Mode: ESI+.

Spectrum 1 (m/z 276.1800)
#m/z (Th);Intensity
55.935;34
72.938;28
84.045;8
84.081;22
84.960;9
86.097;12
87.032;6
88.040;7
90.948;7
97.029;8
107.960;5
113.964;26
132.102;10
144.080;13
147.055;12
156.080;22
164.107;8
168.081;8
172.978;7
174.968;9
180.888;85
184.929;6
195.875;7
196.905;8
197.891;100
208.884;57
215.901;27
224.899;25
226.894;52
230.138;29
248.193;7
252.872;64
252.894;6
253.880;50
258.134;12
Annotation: Reads as inorganic or metal-containing ion. It comes off at 1.1 min.

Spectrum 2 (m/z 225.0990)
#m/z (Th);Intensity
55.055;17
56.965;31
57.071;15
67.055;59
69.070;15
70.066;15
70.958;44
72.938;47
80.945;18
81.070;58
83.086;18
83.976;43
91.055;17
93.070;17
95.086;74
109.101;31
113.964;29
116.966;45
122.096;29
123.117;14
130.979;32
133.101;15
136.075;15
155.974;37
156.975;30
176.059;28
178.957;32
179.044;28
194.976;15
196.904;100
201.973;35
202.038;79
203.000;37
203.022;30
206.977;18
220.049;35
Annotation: Small ions: 133.101 C10H13+, 109.101 C8H13+, 95.086 C7H11+, 93.070 C7H9+, 91.055 C7H7+, 83.086 C6H11+, 81.070 C6H9+, 70.066 C4H8N+, 69.070 C5H9+, 67.055 C5H7+, 57.071 C4H9+, 55.055 C4H7+. Commonly read as 91.055 (benzyl or tropylium), 70.066 (proline immonium), though other structures fit. It comes off at 1.1 min.

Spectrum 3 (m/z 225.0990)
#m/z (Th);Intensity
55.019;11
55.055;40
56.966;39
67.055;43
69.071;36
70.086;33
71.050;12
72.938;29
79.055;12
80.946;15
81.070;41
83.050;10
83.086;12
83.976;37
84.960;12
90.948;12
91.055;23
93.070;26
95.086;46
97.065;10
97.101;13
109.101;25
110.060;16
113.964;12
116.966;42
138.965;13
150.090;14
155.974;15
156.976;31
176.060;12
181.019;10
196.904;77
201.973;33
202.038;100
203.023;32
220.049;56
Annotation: Small ions: 109.101 C8H13+, 95.086 C7H11+, 93.070 C7H9+, 91.055 C7H7+, 83.086 C6H11+, 81.070 C6H9+, 79.055 C6H7+, 69.071 C5H9+, 67.055 C5H7+, 55.055 C4H7+, 55.019 C3H3O+. Commonly read as 91.055 (benzyl or tropylium), though other structures fit. It comes off at 1.1 min.

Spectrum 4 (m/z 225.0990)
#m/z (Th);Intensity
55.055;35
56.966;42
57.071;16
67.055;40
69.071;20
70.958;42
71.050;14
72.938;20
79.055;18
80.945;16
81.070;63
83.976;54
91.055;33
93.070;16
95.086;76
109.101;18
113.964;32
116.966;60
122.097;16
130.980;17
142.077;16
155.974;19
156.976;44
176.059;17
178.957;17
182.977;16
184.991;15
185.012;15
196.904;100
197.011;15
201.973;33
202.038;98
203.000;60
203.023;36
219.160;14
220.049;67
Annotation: Small ions: 122.097 C8H12N+, 109.101 C8H13+, 95.086 C7H11+, 93.070 C7H9+, 91.055 C7H7+, 81.070 C6H9+, 79.055 C6H7+, 69.071 C5H9+, 67.055 C5H7+, 57.071 C4H9+, 55.055 C4H7+. Commonly read as 91.055 (benzyl or tropylium), though other structures fit. It comes off at 1.1 min.

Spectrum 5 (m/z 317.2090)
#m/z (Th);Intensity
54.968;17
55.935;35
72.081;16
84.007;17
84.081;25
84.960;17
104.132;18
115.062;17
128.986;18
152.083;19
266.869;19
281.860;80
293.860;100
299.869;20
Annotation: Small ions: 84.081 C5H10N+, 84.007 C3H2NO2+, 72.081 C4H10N+. Commonly read as 84.081 (lysine or pipecolate immonium), though other structures fit. It comes off at 1.1 min.

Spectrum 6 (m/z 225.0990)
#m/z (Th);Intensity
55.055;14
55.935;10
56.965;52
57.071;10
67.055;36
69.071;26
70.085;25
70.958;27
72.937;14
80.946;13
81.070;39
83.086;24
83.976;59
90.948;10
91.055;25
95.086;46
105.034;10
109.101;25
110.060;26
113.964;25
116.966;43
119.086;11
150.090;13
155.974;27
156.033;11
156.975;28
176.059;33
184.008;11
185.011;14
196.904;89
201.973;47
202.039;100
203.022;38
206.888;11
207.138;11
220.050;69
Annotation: Small ions: 119.086 C9H11+, 109.101 C8H13+, 95.086 C7H11+, 91.055 C7H7+, 83.086 C6H11+, 81.070 C6H9+, 69.071 C5H9+, 67.055 C5H7+, 57.071 C4H9+, 55.055 C4H7+. Commonly read as 91.055 (benzyl or tropylium), though other structures fit. It comes off at 1.1 min.

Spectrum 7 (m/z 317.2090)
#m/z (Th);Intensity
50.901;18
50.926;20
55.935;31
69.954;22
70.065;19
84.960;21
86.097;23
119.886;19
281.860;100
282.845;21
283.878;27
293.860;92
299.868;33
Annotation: Small ions: 86.097 C5H12N+, 70.065 C4H8N+. Commonly read as 86.097 (leucine or isoleucine immonium), 70.065 (proline immonium), though other structures fit. It comes off at 1.2 min.

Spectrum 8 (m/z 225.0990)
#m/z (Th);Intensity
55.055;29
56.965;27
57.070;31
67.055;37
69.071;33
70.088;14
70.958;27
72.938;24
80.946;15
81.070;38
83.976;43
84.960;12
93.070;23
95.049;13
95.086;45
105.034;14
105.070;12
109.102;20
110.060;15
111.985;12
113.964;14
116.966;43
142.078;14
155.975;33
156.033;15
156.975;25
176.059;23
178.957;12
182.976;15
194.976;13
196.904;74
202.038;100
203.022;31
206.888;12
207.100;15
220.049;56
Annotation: Small ions: 109.102 C8H13+, 105.070 C8H9+, 95.086 C7H11+, 93.070 C7H9+, 81.070 C6H9+, 69.071 C5H9+, 67.055 C5H7+, 57.070 C4H9+, 55.055 C4H7+. It comes off at 1.1 min.

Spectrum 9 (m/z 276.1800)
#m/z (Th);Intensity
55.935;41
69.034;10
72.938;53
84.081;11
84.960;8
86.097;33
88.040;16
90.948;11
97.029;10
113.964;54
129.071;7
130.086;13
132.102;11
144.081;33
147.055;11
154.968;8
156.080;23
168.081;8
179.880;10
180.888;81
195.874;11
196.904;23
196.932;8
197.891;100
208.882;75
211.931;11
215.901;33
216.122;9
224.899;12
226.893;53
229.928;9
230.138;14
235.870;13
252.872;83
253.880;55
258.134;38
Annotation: Reads as inorganic or metal-containing ion. It comes off at 1.1 min.

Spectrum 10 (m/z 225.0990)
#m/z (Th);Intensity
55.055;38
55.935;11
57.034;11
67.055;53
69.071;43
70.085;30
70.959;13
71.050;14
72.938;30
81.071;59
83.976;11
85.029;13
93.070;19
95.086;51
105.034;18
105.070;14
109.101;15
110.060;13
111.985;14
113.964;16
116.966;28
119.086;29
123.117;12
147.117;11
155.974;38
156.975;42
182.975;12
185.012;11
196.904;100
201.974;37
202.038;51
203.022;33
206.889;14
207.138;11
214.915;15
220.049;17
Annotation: Small ions: 119.086 C9H11+, 109.101 C8H13+, 105.070 C8H9+, 95.086 C7H11+, 93.070 C7H9+, 81.071 C6H9+, 69.071 C5H9+, 67.055 C5H7+, 57.034 C3H5O+, 55.055 C4H7+. It comes off at 1.2 min.

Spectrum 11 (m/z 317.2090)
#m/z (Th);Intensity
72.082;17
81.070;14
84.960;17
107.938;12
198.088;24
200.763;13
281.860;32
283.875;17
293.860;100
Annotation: Small ions: 81.070 C6H9+, 72.082 C4H10N+. It comes off at 1.2 min.

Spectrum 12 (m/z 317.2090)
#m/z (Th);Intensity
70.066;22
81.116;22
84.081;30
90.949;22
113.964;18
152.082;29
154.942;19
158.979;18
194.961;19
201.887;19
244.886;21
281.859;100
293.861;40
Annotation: Small ions: 84.081 C5H10N+, 70.066 C4H8N+. Commonly read as 84.081 (lysine or pipecolate immonium), 70.066 (proline immonium), though other structures fit. It comes off at 1.1 min.

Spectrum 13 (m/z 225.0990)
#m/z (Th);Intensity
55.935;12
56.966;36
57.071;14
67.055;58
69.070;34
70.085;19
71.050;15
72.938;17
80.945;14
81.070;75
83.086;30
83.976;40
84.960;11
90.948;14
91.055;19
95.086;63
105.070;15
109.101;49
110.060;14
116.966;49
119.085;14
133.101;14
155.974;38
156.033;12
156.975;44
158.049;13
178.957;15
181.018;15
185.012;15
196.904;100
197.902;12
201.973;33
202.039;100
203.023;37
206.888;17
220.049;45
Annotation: Small ions: 109.101 C8H13+, 105.070 C8H9+, 95.086 C7H11+, 91.055 C7H7+, 83.086 C6H11+, 81.070 C6H9+, 69.070 C5H9+, 67.055 C5H7+, 57.071 C4H9+. Commonly read as 91.055 (benzyl or tropylium), though other structures fit. It comes off at 1.2 min.

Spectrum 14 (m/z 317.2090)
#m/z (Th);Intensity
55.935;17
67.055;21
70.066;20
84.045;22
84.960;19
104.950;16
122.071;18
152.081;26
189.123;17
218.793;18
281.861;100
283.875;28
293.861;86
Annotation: Small ions: 84.045 C4H6NO+, 70.066 C4H8N+, 67.055 C5H7+. Commonly read as 84.045 (glutamate or glutamine fragment), 70.066 (proline immonium), though other structures fit. It comes off at 1.2 min.

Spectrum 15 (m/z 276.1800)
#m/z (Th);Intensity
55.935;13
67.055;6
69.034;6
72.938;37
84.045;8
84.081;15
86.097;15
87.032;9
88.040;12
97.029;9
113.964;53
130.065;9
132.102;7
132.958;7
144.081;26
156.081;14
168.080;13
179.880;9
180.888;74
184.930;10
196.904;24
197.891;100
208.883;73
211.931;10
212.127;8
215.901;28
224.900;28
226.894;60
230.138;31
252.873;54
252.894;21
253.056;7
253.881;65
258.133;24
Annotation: Reads as inorganic or metal-containing ion. A better scan would help confirm this. It comes off at 1.2 min.

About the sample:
Species: Papio
Instrument: Q Exactive
Preparation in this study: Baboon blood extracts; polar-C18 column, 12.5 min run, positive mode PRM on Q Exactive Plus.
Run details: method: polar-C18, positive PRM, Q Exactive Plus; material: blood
Title: Massive UTEP BB Pos PRM 04192019
